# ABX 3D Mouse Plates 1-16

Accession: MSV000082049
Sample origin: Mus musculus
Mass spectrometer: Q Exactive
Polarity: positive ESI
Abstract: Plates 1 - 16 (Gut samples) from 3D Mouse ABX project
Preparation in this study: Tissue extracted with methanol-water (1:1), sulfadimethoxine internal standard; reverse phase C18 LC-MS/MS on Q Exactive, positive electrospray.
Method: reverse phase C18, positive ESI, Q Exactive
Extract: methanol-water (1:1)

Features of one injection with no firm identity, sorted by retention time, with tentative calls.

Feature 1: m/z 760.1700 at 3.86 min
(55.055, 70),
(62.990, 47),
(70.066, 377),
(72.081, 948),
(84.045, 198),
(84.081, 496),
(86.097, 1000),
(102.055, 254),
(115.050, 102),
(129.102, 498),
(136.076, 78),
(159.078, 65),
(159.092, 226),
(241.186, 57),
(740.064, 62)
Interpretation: Low-mass fragments fit 159.092 C10H11N2+, 136.076 C8H10NO+, 115.050 C4H7N2O2+, 102.055 C4H8NO2+, 86.097 C5H12N+, 84.081 C5H10N+, 84.045 C4H6NO+, 72.081 C4H10N+, 70.066 C4H8N+, 55.055 C4H7+.

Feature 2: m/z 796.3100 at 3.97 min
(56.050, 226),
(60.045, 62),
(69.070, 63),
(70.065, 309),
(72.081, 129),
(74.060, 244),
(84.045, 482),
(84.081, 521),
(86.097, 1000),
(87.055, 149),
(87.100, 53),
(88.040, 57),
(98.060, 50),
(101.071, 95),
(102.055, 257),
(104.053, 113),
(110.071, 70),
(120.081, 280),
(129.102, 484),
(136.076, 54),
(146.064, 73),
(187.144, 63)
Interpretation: Low-mass fragments fit 136.076 C8H10NO+, 129.102 C6H13N2O+, 120.081 C8H10N+, 110.071 C5H8N3+, 102.055 C4H8NO2+, 101.071 C4H9N2O+, 88.040 C3H6NO2+, 87.055 C3H7N2O+, 86.097 C5H12N+, 84.081 C5H10N+, 84.045 C4H6NO+, 74.060 C3H8NO+, 72.081 C4H10N+, 70.065 C4H8N+, 69.070 C5H9+, 60.045 C2H6NO+, 56.050 C3H6N+.

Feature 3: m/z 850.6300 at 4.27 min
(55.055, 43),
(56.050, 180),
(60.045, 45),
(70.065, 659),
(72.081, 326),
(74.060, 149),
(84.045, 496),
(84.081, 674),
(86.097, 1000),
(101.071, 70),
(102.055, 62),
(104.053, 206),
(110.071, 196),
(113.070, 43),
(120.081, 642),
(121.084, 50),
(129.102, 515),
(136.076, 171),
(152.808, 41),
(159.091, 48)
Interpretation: Low-mass fragments fit 129.102 C6H13N2O+, 120.081 C8H10N+, 110.071 C5H8N3+, 102.055 C4H8NO2+, 101.071 C4H9N2O+, 86.097 C5H12N+, 84.081 C5H10N+, 84.045 C4H6NO+, 74.060 C3H8NO+, 72.081 C4H10N+, 70.065 C4H8N+, 56.050 C3H6N+.
